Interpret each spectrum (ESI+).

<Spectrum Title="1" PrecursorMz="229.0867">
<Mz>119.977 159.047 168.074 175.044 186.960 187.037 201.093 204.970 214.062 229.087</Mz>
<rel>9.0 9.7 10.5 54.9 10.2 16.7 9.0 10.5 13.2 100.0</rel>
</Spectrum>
Best ion formula, uncertain: C14H13O3+. RT = 4.8 min

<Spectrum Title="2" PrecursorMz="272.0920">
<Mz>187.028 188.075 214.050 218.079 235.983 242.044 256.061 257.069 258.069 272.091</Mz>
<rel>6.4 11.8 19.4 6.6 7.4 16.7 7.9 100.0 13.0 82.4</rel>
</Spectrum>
Likely formula C15H13NO4 ([M+H]+, ion C15H14NO4+). RT = 4.7 min.
Annotated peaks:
- 214.050 C12H8NO3+ (loss of C3H6O)
- 242.044 C13H8NO4+ (loss of C2H6)
- 256.061 C14H10NO4+ (loss of CH4)
- 272.091 precursor

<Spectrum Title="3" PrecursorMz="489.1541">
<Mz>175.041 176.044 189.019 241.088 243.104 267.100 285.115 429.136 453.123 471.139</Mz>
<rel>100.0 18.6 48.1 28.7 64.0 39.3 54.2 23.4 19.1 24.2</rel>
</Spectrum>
Mass differences fit C2H4O2 to 429.136. No confident formula. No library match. RT = 4.4 min

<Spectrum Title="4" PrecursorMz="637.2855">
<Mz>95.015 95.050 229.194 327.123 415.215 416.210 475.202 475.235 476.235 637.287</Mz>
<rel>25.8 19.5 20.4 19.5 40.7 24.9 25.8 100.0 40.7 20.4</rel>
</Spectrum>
Likely formula C32H44O13 ([M+H]+, ion C32H45O13+). This scan alone may not settle the call. RT = 4.3 min.
Annotated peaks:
- 95.050 C6H7O+
- 229.194 C17H25+
- 327.123 C19H19O5+
- 475.202 C25H31O9+
- 475.235 C26H35O8+
- 637.287 precursor

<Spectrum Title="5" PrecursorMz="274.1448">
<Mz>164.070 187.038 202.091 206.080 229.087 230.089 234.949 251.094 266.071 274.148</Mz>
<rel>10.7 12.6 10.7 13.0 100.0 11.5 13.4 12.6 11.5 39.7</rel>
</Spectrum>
Best ion formula, uncertain: C16H20NO3+. This scan alone may not settle the call. RT = 4.7 min.
Annotated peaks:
- 164.070 C9H10NO2+
- 187.038 C11H7O3+ (loss of C5H13N)
- 206.080 C11H12NO3+ (loss of C5H8)
- 229.087 C14H13O3+ (loss of C2H7N)
Ranked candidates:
- 27% Edulinine, COc1c(CC(O)C(C)(C)O)c(=O)n(C)c2ccccc12 as [M+H-H2O]+
- 6% C=C(C)C(O)Cc1c(OC)c2ccccc2n(C)c1=O as [M+H]+
- 4% Orijanone, COc1c(CC(=O)C(C)C)c(=O)n(C)c2ccccc12 as [M+H]+
- 63% not listed

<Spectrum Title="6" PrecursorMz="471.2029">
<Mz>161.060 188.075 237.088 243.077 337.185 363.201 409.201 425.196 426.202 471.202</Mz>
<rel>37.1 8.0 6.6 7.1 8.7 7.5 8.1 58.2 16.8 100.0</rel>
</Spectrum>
Tentatively Limonin, CC1(C)OC2CC(=O)OCC23C1CC(=O)C1(C)C3CCC2(C)C(c3ccoc3)OC(=O)C3OC321 (C26H30O8, [M+H]+). RT = 4.8 min.
Annotated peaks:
- 161.060 C10H9O2+
- 409.201 C25H29O5+ (loss of CH2O3)
- 425.196 C25H29O6+ (loss of CH2O2)
- 471.202 precursor
Ranked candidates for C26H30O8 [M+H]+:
- 61% Limonin, CC1(C)OC2CC(=O)OCC23C1CC(=O)C1(C)C3CCC2(C)C(c3ccoc3)OC(=O)C3OC321
- 4% CC1(C)OC2CC(=O)OCC23C1CC(=O)C1(C)C3CCC2(C)C(c3ccco3)OC(=O)C3OC321
- 4% CC(C)(O)C1CC(=O)C2(C)C3C(CC4(C)C(c5ccoc5)OC(=O)C5OC542)OC(=O)C=CC13C
- 4% CC1(C)OC2CC(=O)OCC23C1C(=O)CC1(C)C3CCC2(C)C(c3ccoc3)OC(=O)C3OC321
- 3% CC1(C)OC2CCC(=O)OC23C1CC(=O)C1(C)C3CCC2(C)C(c3ccoc3)OC(=O)C3OC321
- 24% not listed

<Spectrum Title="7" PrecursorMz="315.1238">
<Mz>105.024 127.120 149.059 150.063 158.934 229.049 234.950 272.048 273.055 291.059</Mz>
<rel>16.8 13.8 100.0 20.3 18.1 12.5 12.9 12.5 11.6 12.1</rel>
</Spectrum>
Best ion formula, uncertain: C18H19O5+. This scan alone may not settle the call. Much of the strong signal is not assigned to this ion. RT = 4.6 min

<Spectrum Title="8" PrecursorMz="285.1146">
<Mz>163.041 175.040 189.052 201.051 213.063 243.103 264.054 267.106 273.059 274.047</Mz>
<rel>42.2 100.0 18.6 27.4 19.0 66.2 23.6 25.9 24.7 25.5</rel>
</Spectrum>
Best ion formula, uncertain: C17H17O4+. This scan alone may not settle the call. Much of the strong signal is not assigned to this ion. RT = 5.0 min

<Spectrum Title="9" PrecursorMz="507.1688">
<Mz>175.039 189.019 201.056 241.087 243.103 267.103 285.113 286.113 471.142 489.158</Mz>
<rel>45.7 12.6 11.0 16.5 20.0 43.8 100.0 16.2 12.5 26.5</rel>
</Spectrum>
Mass differences fit H2O to 489.158. Ranked ion formulas (unconfirmed): C23H25F2N4O7+, score 0.11. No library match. RT = 4.4 min

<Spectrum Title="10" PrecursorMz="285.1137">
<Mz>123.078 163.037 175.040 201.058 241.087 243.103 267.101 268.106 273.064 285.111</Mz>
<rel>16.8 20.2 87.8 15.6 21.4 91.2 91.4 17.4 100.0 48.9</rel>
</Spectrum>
Likely formula C17H16O4 ([M+H]+, ion C17H17O4+). RT = 4.4 min.
Annotated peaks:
- 175.040 C10H7O3+
- 241.087 C15H13O3+ (loss of C2H4O)
- 243.103 C15H15O3+ (loss of C2H2O)
- 267.101 C17H15O3+ (loss of H2O)
- 285.111 precursor

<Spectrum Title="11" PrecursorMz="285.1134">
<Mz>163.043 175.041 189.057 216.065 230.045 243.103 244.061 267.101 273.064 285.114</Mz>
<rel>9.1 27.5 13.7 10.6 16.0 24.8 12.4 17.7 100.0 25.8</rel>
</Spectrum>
Best ion formula, uncertain: C17H17O4+. This scan alone may not settle the call. Much of the strong signal is not assigned to this ion. RT = 4.3 min

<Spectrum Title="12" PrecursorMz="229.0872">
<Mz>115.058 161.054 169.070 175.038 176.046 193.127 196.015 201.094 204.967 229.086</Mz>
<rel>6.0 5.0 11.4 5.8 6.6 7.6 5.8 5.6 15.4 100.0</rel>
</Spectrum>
The ion is C14H13O3+. This scan alone may not settle the call. RT = 4.4 min

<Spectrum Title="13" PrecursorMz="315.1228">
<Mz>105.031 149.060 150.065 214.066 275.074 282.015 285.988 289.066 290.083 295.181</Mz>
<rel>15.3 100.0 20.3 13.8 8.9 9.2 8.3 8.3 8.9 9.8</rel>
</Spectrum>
[M+H]+ of C18H18O5; a weak lead is Diethylene glycol dibenzoate, O=C(OCCOCCOC(=O)c1ccccc1)c1ccccc1 or something close to it. RT = 4.9 min.
Annotated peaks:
- 149.060 C9H9O2+
Ranked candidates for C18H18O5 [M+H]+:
- 43% Diethylene glycol dibenzoate, O=C(OCCOCCOC(=O)c1ccccc1)c1ccccc1
- 57% not listed

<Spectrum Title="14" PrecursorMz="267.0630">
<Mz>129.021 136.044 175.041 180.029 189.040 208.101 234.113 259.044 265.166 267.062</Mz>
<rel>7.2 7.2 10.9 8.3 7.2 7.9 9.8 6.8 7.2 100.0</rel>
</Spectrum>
The ion is C14H12NaO4+. This ion alone may not settle the call. RT = 4.6 min

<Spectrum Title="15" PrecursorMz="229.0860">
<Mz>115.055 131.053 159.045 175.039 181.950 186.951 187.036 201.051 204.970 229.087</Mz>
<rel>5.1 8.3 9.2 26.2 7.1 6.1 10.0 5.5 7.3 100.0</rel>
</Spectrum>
Likely formula C14H12O3 ([M+H]+, ion C14H13O3+). RT = 4.5 min

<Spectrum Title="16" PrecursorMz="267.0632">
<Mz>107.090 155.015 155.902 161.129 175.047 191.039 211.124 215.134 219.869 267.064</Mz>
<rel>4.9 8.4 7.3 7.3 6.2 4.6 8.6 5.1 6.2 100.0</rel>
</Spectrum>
The ion is C14H12NaO4+. This ion alone may not settle the call. RT = 4.7 min

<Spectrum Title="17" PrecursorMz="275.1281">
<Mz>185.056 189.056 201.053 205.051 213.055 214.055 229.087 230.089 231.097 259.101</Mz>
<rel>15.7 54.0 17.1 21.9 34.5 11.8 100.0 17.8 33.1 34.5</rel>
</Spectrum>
Likely formula C16H18O4 ([M+H]+, ion C16H19O4+). RT = 4.9 min.
Annotated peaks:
- 189.056 C11H9O3+ (loss of C5H10O)
- 205.051 C11H9O4+ (loss of C5H10)
- 213.055 C13H9O3+ (loss of C3H10O)
- 229.087 C14H13O3+ (loss of C2H6O)
Ranked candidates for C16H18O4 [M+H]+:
- 6% Prochaetoviridin A, CCC(C)C=Cc1cc2cc(O)c(C)c(O)c2c(=O)o1
- 4% CCOC(=O)C=Cc1ccc(C=CC(=O)OCC)cc1
- 90% not listed

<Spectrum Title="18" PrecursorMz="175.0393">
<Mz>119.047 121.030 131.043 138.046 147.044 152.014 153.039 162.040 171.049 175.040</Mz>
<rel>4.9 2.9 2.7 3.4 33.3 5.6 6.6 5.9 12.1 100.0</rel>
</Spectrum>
Best ion formula, uncertain: C10H7O3+. This scan alone may not settle the call. RT = 4.8 min

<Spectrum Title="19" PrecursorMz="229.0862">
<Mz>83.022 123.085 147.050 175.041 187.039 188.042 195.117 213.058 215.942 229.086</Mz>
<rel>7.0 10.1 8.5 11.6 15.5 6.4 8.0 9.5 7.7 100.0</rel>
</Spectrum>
The ion is C14H13O3+. RT = 4.3 min

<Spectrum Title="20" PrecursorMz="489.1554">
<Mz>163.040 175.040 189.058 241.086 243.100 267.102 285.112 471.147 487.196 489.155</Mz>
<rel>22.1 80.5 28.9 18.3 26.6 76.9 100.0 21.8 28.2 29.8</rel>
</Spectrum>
Best ion formula, uncertain: C28H25O8+. This scan alone may not settle the call. RT = 4.3 min.
Annotated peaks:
- 163.040 C9H7O3+
- 175.040 C10H7O3+
- 241.086 C15H13O3+
- 243.100 C15H15O3+
- 267.102 C17H15O3+
- 285.112 C17H17O4+
- 471.147 C28H23O7+ (loss of H2O)
- 489.155 precursor

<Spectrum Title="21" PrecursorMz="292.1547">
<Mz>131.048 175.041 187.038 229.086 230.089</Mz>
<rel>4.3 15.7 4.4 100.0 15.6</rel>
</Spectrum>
Best ion formula, uncertain: C16H22NO4+. This ion alone may not settle the call. RT = 4.5 min.
Annotated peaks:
- 175.041 C10H7O3+
- 229.086 C14H13O3+ (loss of C2H9NO)

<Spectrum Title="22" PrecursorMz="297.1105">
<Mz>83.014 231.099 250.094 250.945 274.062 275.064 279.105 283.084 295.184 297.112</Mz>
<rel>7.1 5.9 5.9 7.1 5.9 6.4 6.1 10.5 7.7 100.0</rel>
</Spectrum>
The ion is C16H18NaO4+. This ion alone may not settle the call. RT = 4.5 min

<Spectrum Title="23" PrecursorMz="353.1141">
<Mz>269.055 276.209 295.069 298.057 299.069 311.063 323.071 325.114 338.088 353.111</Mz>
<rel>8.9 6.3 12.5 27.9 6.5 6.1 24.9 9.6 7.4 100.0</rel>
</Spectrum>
No confident formula. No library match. RT = 4.8 min

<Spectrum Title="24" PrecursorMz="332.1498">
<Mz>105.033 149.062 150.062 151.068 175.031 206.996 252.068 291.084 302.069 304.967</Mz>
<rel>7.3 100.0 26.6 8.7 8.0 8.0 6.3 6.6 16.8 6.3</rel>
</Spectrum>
The ion is C18H22NO5+. This scan alone may not settle the call. Much of the strong signal is not assigned to this ion. RT = 4.9 min

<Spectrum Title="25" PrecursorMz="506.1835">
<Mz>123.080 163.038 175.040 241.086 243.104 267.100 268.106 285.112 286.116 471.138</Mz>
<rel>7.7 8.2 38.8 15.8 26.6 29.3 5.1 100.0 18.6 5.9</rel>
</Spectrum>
Ranked ion formulas (unconfirmed): C19H33NNaO13+, score 0.16. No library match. RT = 5.0 min

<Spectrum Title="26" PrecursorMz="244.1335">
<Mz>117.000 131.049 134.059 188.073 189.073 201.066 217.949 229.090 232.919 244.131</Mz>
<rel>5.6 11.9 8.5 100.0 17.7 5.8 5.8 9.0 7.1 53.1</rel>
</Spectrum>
Mass differences fit C4H8 to 188.073. Ranked ion formulas (unconfirmed): C15H18NO2+, score 0.19. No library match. RT = 4.9 min

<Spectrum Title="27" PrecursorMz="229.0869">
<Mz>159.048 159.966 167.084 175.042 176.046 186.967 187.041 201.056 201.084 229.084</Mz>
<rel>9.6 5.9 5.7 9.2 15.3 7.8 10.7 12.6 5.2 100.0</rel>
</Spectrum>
The ion is C14H13O3+. This scan alone may not settle the call. RT = 4.4 min

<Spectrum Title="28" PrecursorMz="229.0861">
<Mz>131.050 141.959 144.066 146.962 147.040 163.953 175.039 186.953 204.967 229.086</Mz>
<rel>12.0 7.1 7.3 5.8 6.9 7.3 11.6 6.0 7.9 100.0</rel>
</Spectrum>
The ion is C14H13O3+. RT = 4.4 min

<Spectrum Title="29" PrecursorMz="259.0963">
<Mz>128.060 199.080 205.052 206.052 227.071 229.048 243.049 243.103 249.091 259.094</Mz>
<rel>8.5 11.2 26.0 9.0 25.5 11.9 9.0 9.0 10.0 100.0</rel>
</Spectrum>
Mass differences fit CH4O to 227.071. No confident formula. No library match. RT = 4.7 min

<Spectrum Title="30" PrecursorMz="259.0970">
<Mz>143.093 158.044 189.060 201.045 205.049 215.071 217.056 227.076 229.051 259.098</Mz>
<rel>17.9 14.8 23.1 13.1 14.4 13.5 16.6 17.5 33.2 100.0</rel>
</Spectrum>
Best ion formula, uncertain: C15H15O4+. RT = 4.7 min

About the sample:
Source: Citrus sinensis
MS platform: maXis 4G
Study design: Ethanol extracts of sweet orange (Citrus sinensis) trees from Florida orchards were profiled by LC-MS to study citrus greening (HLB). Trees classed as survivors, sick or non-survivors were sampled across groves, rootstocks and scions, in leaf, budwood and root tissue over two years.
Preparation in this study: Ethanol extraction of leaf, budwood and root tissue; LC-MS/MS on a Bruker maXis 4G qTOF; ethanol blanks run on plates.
Strain: Ruby Red scion
Extract: ethanol
Material: Roots
Setting: orchard grove
Health: Survivor
Genotype: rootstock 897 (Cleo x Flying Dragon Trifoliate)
Disease rating: 2
Dataset: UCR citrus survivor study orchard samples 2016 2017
